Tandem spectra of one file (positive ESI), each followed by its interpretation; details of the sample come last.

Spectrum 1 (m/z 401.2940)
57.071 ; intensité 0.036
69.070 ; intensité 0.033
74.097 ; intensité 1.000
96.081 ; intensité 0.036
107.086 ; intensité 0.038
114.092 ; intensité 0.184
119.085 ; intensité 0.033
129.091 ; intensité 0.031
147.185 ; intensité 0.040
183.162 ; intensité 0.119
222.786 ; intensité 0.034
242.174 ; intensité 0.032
By mass alone: 114.092 C6H12NO+, 74.097 C4H12N+. tR 5.9 min.

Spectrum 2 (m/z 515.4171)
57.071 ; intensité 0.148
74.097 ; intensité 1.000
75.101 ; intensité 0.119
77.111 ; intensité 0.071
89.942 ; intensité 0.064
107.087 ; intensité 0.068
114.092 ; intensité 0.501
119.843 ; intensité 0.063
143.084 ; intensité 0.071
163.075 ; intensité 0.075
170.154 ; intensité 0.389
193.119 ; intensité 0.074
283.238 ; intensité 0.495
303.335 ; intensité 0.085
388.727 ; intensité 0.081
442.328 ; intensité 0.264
By mass alone: 170.154 C10H20NO+, 114.092 C6H12NO+, 74.097 C4H12N+. tR 5.9 min.

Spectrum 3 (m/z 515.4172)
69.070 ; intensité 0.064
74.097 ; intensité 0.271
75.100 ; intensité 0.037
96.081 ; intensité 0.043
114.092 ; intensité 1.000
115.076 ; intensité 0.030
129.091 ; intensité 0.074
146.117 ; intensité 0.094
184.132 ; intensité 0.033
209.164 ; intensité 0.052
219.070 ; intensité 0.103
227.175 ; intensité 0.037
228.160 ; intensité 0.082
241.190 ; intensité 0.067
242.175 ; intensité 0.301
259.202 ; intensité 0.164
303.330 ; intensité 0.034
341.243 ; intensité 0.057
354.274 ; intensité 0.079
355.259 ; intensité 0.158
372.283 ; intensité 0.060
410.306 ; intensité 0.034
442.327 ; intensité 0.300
By mass alone: 129.091 C7H13O2+, 114.092 C6H12NO+, 74.097 C4H12N+, 69.070 C5H9+. tR 5.7 min.

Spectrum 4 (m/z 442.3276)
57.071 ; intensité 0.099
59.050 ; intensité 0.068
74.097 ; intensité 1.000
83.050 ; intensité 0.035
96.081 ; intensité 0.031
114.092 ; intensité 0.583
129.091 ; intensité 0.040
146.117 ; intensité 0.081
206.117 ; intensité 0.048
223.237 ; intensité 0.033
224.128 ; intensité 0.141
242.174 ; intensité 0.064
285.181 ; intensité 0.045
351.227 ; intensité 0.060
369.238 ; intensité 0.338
Tentative composition C23H44N3O5+. This ion alone may not settle the call. tR 5.2 min.
Peak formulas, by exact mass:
- 57.071 = C4H9+
- 59.050 = C3H7O+
- 74.097 = C4H12N+
- 114.092 = C6H12NO+
- 129.091 = C7H13O2+
- 146.117 = C7H16NO2+
- 224.128 = C12H18NO3+

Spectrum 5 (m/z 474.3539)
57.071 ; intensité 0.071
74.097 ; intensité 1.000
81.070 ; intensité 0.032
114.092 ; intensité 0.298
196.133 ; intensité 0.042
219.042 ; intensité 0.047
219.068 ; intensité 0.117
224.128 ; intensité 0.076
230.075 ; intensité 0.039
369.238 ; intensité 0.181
By mass alone: 114.092 C6H12NO+, 74.097 C4H12N+, 57.071 C4H9+. tR 6.0 min.

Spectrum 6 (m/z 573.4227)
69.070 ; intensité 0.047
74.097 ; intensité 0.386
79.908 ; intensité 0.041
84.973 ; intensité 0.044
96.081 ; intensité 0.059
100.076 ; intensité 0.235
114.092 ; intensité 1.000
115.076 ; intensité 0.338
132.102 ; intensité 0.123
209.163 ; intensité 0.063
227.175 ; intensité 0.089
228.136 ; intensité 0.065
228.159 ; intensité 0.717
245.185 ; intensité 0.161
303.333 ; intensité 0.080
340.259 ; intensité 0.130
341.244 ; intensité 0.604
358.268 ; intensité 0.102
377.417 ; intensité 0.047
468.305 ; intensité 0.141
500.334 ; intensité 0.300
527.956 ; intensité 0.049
C29H57N4O7+; most likely C29H53N3O7 as [M+NH4]+. No structure assigned. This scan alone may not settle the call. tR 5.5 min.
Structure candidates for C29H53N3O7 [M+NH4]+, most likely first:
- COC(=O)CCCCCNC(=O)CCCCCNC(=O)CCCCCNC(=O)CCCCC(=O)OC(C)(C)C (in silico): 0.11
- none of these: 0.89
Peak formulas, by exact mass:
- 69.070 = C5H9+
- 74.097 = C4H12N+
- 96.081 = C6H10N+
- 100.076 = C5H10NO+
- 114.092 = C6H12NO+
- 115.076 = C6H11O2+
- 132.102 = C6H14NO2+
- 228.159 = C12H22NO3+
- 341.244 = C18H33N2O4+
- 500.334 = C25H46N3O7+

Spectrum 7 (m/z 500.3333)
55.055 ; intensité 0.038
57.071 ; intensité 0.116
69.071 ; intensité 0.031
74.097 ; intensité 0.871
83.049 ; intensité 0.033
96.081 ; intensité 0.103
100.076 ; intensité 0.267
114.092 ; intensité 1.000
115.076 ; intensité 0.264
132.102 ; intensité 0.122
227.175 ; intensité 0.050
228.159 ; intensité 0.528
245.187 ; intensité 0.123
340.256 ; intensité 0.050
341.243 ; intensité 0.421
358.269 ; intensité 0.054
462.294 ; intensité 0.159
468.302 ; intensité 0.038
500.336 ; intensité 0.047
C25H46N3O7+; most likely C25H45N3O7 as [M+H]+. No structure assigned. Class: Fatty Acyls. This scan alone may not settle the call. tR 5.5 min.
Structure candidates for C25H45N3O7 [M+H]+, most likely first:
- COC(=O)CCCCC(=O)NCCCCCC(=O)NCCCCCC(=O)NCCCCCC(=O)O (in silico): 0.11
- none of these: 0.89
Peak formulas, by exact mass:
- 57.071 = C4H9+
- 74.097 = C4H12N+
- 96.081 = C6H10N+
- 100.076 = C5H10NO+
- 114.092 = C6H12NO+
- 115.076 = C6H11O2+
- 132.102 = C6H14NO2+
- 228.159 = C12H22NO3+
- 245.187 = C12H25N2O3+
- 500.336 = C25H46N3O7+ precursor

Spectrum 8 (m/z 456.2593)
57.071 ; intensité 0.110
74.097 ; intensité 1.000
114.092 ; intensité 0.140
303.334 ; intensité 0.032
Ranked ion formulas (unconfirmed): C23H38NO8+, score 0.84. By mass alone: 114.092 C6H12NO+, 74.097 C4H12N+. tR 5.8 min.

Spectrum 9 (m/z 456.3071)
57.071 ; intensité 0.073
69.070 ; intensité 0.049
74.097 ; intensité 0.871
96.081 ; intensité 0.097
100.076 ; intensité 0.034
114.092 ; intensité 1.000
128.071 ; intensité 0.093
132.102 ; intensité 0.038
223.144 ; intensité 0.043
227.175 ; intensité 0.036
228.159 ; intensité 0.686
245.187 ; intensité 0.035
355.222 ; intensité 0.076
Tentative composition C23H42N3O6+. tR 5.6 min.
Peak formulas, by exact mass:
- 57.071 = C4H9+
- 69.070 = C5H9+
- 74.097 = C4H12N+
- 96.081 = C6H10N+
- 114.092 = C6H12NO+
- 128.071 = C6H10NO2+
- 223.144 = C12H19N2O2+
- 228.159 = C12H22NO3+

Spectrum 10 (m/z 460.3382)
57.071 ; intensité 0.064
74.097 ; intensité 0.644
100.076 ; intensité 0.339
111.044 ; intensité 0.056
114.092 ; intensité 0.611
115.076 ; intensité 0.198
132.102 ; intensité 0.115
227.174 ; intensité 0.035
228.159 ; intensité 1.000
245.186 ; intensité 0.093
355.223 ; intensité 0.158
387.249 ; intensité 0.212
Tentative composition C23H46N3O6+. tR 5.2 min.
Peak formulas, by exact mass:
- 57.071 = C4H9+
- 74.097 = C4H12N+
- 100.076 = C5H10NO+
- 111.044 = C6H7O2+
- 114.092 = C6H12NO+
- 115.076 = C6H11O2+
- 132.102 = C6H14NO2+
- 228.159 = C12H22NO3+
- 245.186 = C12H25N2O3+

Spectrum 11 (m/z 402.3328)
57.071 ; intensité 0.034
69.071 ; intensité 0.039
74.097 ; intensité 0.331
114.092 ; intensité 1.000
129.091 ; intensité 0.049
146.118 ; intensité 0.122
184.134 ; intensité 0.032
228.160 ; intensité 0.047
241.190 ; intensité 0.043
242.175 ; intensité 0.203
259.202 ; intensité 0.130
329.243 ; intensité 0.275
Ranked ion formulas (unconfirmed): C21H44N3O4+, score 0.12. By mass alone: 146.118 C7H16NO2+, 114.092 C6H12NO+, 74.097 C4H12N+. tR 5.3 min.

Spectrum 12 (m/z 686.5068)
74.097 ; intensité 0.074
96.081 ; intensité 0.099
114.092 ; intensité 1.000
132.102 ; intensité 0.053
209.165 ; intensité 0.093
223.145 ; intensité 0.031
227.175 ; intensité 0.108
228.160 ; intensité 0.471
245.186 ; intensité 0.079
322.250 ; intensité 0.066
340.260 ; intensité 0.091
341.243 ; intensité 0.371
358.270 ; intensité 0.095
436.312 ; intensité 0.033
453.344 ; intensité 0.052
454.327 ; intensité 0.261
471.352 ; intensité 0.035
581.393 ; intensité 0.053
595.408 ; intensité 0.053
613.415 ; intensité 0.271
Tentative composition C35H68N5O8+. This scan alone may not settle the call. tR 5.3 min.
Peak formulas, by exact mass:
- 74.097 = C4H12N+
- 96.081 = C6H10N+
- 114.092 = C6H12NO+
- 132.102 = C6H14NO2+
- 209.165 = C12H21N2O+
- 227.175 = C12H23N2O2+
- 228.160 = C12H22NO3+
- 245.186 = C12H25N2O3+
- 322.250 = C18H32N3O2+
- 340.260 = C18H34N3O3+

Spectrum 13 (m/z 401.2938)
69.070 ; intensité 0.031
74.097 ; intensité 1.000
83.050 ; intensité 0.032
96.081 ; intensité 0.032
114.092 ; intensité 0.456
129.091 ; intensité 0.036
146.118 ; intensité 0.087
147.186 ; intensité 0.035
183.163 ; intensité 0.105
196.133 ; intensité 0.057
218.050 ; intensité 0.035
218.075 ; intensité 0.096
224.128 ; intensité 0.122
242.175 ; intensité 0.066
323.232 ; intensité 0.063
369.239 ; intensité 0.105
By mass alone: 146.118 C7H16NO2+, 114.092 C6H12NO+, 74.097 C4H12N+. tR 6.0 min.

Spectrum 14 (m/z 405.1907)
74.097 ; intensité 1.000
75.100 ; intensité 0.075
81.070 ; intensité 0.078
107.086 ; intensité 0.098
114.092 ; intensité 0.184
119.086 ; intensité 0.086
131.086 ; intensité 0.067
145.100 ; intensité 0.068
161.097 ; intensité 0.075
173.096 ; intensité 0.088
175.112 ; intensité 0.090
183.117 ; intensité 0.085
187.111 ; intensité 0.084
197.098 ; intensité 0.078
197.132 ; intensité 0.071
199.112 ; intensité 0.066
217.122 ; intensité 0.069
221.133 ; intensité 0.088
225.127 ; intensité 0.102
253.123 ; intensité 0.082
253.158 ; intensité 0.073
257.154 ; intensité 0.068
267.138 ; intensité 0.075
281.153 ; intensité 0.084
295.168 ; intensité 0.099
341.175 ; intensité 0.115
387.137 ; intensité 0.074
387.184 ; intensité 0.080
Ion formula C22H29O7+; adduct and structure open. Much of the strong signal is not assigned to this ion. tR 6.1 min.

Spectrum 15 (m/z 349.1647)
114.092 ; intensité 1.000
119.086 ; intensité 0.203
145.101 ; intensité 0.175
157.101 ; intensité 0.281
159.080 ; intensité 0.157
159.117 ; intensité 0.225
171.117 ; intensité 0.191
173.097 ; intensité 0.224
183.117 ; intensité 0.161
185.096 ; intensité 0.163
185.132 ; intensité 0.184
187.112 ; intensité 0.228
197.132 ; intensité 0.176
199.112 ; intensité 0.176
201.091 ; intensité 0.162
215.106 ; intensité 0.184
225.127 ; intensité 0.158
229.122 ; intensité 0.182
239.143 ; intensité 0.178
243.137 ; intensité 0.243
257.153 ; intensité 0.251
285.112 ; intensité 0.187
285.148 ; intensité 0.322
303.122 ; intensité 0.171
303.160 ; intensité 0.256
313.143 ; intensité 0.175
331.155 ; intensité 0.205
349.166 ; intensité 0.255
C19H25O6+; most likely C19H24O6 as [M+H]+. No structure assigned. tR 5.3 min.
Peak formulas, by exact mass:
- 119.086 = C9H11+
- 157.101 = C12H13+
- 159.080 = C11H11O+
- 159.117 = C12H15+
- 171.117 = C13H15+
- 173.097 = C12H13O+
- 183.117 = C14H15+
- 185.096 = C13H13O+
- 187.112 = C13H15O+
- 199.112 = C14H15O+
- 201.091 = C13H13O2+
- 303.160 = C18H23O4+
- 331.155 = C19H23O5+
- 349.166 = C19H25O6+ precursor

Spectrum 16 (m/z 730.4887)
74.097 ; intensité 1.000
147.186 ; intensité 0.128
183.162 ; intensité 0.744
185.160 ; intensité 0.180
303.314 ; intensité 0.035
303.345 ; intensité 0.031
Ranked ion formulas (unconfirmed): C42H68NO9+, score 0.46. By mass alone: 74.097 C4H12N+. tR 5.8 min.

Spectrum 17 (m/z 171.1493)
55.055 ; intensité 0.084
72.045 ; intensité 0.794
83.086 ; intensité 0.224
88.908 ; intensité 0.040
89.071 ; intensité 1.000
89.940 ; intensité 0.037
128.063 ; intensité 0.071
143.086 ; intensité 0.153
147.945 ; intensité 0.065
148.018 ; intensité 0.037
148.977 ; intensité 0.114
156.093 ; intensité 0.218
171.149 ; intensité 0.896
Tentatively 3-Cyclohexyl-1,1-dimethylurea, CN(C)C(=O)NC1CCCCC1 (C9H18N2O, [M+H]+). tR 5.8 min.
Structure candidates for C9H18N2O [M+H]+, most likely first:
- 3-Cyclohexyl-1,1-dimethylurea, CN(C)C(=O)NC1CCCCC1: 0.55
- none of these: 0.45
Peak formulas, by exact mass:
- 55.055 = C4H7+
- 72.045 = C3H6NO+
- 83.086 = C6H11+
- 89.071 = C3H9N2O+
- 171.149 = C9H19N2O+ precursor

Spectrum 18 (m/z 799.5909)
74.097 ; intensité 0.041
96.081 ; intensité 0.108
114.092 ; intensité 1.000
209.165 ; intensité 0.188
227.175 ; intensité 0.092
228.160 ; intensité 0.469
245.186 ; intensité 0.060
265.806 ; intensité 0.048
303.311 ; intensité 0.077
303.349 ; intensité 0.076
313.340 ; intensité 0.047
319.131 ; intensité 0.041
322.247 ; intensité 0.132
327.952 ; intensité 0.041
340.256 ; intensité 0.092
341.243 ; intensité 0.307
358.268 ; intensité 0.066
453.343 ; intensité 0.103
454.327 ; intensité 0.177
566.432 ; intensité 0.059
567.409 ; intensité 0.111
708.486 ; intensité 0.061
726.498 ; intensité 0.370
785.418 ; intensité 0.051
By mass alone: 114.092 C6H12NO+, 96.081 C6H10N+. tR 5.5 min.

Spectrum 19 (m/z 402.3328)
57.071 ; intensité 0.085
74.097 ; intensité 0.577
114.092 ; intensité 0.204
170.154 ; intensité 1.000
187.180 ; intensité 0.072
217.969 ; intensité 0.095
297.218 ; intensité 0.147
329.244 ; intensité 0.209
Ranked ion formulas (unconfirmed): C21H44N3O4+, score 0.20. By mass alone: 170.154 C10H20NO+, 114.092 C6H12NO+, 74.097 C4H12N+. tR 5.6 min.

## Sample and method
Source given for the study: environmental samples
Mass spectrometer: Q Exactive
Preparation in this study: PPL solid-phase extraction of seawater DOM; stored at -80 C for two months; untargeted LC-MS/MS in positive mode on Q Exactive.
Method: LC-MS/MS positive mode, Q Exactive
Material: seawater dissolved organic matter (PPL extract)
Setting: CTD cast seawater
Study: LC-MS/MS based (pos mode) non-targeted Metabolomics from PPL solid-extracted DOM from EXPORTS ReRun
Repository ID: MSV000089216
